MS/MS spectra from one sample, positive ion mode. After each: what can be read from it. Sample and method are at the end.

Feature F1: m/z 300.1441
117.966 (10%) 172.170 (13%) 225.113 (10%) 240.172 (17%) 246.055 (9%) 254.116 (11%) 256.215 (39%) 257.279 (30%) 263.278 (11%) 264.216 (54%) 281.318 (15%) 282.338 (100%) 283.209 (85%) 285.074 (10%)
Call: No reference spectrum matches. No confident formula. Fragments with one fitting formula: 172.170 C10H22NO+. Observed at 6.6 min.

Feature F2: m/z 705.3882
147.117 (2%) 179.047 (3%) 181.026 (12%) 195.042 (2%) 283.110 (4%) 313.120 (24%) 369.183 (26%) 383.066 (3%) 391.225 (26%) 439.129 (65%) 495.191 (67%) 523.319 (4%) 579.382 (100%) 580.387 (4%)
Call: Tentative composition C42H54N2NaO6+. This ion alone may not settle the call. Observed at 10.9 min.
Fragment ions: 181.026 C10H6NaO2+ | 283.110 C19H16NaO+ | 313.120 C20H18NaO2+ | 369.183 C24H26NaO2+ | 391.225 C24H32NaO3+ | 439.129 C26H19N2O5+ | 495.191 C30H27N2O5+

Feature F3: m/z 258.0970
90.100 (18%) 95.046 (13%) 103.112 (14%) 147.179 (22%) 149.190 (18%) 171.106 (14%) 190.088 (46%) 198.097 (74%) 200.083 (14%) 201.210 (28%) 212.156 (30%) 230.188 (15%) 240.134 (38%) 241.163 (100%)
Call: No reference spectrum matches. No confident formula. Fragments with one fitting formula: 103.112 C6H15O+. Observed at 11.2 min.

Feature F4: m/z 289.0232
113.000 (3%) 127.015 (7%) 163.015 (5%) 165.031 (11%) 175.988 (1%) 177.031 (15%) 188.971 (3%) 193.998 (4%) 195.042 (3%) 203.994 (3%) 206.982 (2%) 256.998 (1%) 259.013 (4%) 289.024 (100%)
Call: Likely COP1(=O)OCC2(CO1)COP(=O)(OC)OC2 (C7H14O8P2, [M+H]+). Observed at 2.2 min.
Fragment ions: 113.000 CH6O4P+ | 127.015 C2H8O4P+ | 163.015 C5H8O4P+ | 165.031 C5H10O4P+ | 177.031 C6H10O4P+ | 188.971 C2H7O6P2+ | 195.042 C6H12O5P+ (CH3O3P lost) | 206.982 C2H9O7P2+ (C5H6O lost) | 256.998 C6H11O7P2+ (CH4O lost) | 259.013 C6H13O7P2+ (CH2O lost) | 289.024 C7H15O8P2+ precursor
Structure candidates for C7H14O8P2 [M+H]+, most likely first: COP1(=O)OCC2(CO1)COP(=O)(OC)OC2, p=0.78 | something else, p=0.22

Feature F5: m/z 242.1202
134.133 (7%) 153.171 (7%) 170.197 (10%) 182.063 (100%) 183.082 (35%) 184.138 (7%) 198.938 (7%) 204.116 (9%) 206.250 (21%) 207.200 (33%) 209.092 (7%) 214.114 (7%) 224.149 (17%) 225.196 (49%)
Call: Tentative composition C12H20NO2S+. Some main peaks are unassigned, so the spectrum may be mixed. Observed at 10.7 min.

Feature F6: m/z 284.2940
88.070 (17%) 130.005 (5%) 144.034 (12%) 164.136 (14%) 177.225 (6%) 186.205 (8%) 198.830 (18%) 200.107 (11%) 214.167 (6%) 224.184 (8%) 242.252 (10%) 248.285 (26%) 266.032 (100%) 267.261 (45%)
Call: Tentative composition C18H38NO+. Observed at 13.5 min.

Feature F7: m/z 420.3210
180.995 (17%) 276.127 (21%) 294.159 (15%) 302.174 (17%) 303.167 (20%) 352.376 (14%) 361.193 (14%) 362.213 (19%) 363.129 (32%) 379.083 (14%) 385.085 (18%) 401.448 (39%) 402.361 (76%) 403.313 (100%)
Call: Tentative composition C24H42N3O3+. This ion alone may not settle the call. Some main peaks are unassigned, so the spectrum may be mixed. Observed at 9.5 min.

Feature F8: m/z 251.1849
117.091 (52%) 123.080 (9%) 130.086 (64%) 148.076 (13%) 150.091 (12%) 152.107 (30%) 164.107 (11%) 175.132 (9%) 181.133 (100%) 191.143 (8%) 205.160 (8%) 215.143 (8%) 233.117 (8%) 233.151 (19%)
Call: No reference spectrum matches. No confident formula. Fragments with one fitting formula: 164.107 C10H14NO+, 152.107 C9H14NO+, 150.091 C9H12NO+, 117.091 C6H13O2+. Observed at 2.9 min.

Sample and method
Instrument: LTQ Velos ETD
Preparation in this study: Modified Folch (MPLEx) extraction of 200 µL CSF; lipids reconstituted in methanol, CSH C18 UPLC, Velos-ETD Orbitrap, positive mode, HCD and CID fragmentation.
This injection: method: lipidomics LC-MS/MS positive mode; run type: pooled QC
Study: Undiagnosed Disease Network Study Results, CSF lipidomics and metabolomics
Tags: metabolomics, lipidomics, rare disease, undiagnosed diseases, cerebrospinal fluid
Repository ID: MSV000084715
